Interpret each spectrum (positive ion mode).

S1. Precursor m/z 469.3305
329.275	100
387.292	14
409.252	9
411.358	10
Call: Tentative composition C28H46NaO4+. A better scan would help confirm this. Some main peaks are unassigned, so the spectrum may be mixed. tR 1970 s.

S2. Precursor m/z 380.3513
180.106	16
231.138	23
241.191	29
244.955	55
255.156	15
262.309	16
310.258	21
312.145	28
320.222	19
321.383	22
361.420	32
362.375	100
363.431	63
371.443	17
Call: Tentative composition C22H47NNaO2+. Another ion of the same compound would help confirm this. Some main peaks are unassigned, so the spectrum may be mixed. tR 1970 s.

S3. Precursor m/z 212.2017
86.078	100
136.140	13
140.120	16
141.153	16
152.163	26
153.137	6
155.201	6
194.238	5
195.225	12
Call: Likely formula C13H25NO ([M+H]+, ion C13H26NO+). Some main peaks are unassigned, so the spectrum may be mixed. tR 1972 s.

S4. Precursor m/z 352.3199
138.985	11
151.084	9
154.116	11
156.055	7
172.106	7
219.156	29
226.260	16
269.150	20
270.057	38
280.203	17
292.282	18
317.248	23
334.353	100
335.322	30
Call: Tentative composition C20H43NNaO2+. Another ion of the same compound would help confirm this. Some main peaks are unassigned, so the spectrum may be mixed. tR 1972 s.

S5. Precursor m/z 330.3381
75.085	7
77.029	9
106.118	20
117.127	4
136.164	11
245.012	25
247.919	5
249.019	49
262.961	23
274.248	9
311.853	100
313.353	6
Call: Tentative composition C20H44NO2+. Some main peaks are unassigned, so the spectrum may be mixed. tR 1974 s.

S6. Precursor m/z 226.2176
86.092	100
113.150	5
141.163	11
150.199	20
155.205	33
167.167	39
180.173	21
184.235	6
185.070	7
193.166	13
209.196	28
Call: Tentative composition C14H28NO+. A better scan would help confirm this. Some main peaks are unassigned, so the spectrum may be mixed. tR 1974 s.

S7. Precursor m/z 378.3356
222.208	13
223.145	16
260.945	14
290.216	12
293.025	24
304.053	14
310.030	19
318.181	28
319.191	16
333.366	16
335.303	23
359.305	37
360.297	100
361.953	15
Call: Ion formula C22H45NNaO2+; adduct and structure open. Another ion of the same compound would help confirm this. Some main peaks are unassigned, so the spectrum may be mixed. tR 1976 s.

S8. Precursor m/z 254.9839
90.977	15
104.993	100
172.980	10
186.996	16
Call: Reads as salt cluster ion (C5H7O6Na4+). tR 1978 s.

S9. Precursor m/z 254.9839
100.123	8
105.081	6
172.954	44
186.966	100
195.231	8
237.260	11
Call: Reads as salt cluster ion (C5H7O6Na4+). A better scan would help confirm this. tR 1978 s.

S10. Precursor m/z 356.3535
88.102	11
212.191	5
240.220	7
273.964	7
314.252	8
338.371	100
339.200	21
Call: Tentative composition C22H46NO2+. Some main peaks are unassigned, so the spectrum may be mixed. tR 1979 s.

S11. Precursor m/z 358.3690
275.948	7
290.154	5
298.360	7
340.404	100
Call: Tentative composition C22H48NO2+. Some main peaks are unassigned, so the spectrum may be mixed. tR 1979 s.

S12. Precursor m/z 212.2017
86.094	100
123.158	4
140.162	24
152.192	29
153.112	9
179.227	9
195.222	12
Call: Tentative composition C13H26NO+. Some main peaks are unassigned, so the spectrum may be mixed. tR 1981 s.

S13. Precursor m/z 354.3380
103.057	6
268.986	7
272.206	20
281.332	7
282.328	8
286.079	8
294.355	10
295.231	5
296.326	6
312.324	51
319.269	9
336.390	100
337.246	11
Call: Tentative composition C22H44NO2+. Some main peaks are unassigned, so the spectrum may be mixed. tR 1983 s.

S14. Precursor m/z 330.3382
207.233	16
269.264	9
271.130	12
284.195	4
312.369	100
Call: Tentative composition C20H44NO2+. A better scan would help confirm this. Some main peaks are unassigned, so the spectrum may be mixed. tR 1984 s.

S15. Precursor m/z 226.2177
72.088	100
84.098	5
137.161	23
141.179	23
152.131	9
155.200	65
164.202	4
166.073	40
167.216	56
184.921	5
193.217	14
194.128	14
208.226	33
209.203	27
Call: Tentative composition C14H28NO+. A better scan would help confirm this. Some main peaks are unassigned, so the spectrum may be mixed. tR 1984 s.

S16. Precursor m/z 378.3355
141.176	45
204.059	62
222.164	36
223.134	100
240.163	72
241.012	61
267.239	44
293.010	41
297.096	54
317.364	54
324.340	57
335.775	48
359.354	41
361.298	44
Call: Tentative composition C22H45NNaO2+. Another ion of the same compound would help confirm this. Some main peaks are unassigned, so the spectrum may be mixed. tR 1986 s.

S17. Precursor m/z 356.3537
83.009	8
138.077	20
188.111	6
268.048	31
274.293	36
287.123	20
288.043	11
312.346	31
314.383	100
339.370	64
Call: Tentative composition C22H46NO2+. Some main peaks are unassigned, so the spectrum may be mixed. tR 1988 s.

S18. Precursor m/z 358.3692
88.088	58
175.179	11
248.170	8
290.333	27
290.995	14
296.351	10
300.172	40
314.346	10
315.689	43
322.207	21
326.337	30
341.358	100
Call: Tentative composition C22H48NO2+. tR 1989 s.

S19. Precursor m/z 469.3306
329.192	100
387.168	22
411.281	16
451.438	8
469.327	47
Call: Tentative composition C28H46NaO4+. A better scan would help confirm this. Some main peaks are unassigned, so the spectrum may be mixed. tR 1989 s.

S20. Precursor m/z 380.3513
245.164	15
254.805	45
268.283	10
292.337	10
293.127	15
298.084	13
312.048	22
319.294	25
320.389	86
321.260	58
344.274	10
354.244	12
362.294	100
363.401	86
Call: Tentative composition C22H47NNaO2+. Another ion of the same compound would help confirm this. Some main peaks are unassigned, so the spectrum may be mixed. tR 1990 s.

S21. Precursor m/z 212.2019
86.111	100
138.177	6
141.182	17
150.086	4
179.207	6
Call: Tentative composition C13H26NO+. Some main peaks are unassigned, so the spectrum may be mixed. tR 1991 s.

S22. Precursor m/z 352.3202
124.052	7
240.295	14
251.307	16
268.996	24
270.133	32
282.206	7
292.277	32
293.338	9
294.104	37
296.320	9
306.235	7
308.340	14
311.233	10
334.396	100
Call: Tentative composition C20H43NNaO2+. Another ion of the same compound would help confirm this. Some main peaks are unassigned, so the spectrum may be mixed. tR 1991 s.

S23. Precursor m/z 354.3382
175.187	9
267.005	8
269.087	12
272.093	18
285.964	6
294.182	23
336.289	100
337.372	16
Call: Tentative composition C22H44NO2+. Some main peaks are unassigned, so the spectrum may be mixed. tR 1992 s.

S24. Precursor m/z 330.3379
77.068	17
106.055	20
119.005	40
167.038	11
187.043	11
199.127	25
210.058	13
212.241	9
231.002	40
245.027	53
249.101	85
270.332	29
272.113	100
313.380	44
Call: Tentative composition C20H44NO2+. Some main peaks are unassigned, so the spectrum may be mixed. tR 1993 s.

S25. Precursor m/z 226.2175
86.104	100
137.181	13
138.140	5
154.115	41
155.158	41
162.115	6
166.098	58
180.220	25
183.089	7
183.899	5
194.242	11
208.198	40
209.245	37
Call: Tentative composition C14H28NO+. A better scan would help confirm this. Some main peaks are unassigned, so the spectrum may be mixed. tR 1994 s.

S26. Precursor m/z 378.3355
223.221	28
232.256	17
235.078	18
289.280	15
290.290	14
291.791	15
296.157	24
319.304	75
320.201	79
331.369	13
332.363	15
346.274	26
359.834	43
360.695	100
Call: Tentative composition C22H45NNaO2+. Another ion of the same compound would help confirm this. Some main peaks are unassigned, so the spectrum may be mixed. tR 1996 s.

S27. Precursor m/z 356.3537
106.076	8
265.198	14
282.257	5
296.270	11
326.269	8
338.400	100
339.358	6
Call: Ion formula C22H46NO2+; adduct and structure open. Some main peaks are unassigned, so the spectrum may be mixed. tR 1998 s.

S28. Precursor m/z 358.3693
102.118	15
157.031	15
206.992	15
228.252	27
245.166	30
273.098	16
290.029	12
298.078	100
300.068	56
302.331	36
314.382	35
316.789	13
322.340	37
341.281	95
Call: Tentative composition C22H48NO2+. tR 1999 s.

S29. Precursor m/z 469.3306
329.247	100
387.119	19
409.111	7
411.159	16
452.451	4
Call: Tentative composition C28H46NaO4+. A better scan would help confirm this. tR 1999 s.
Peak assignments: 329.247 C20H34NaO2+

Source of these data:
Source: Homo sapiens
Mass spectrometer: LTQ Orbitrap Velos
Time: 48 h
Strain: HEK293T
Treatment: viral protein orf9c plasmid
Material: cells
Data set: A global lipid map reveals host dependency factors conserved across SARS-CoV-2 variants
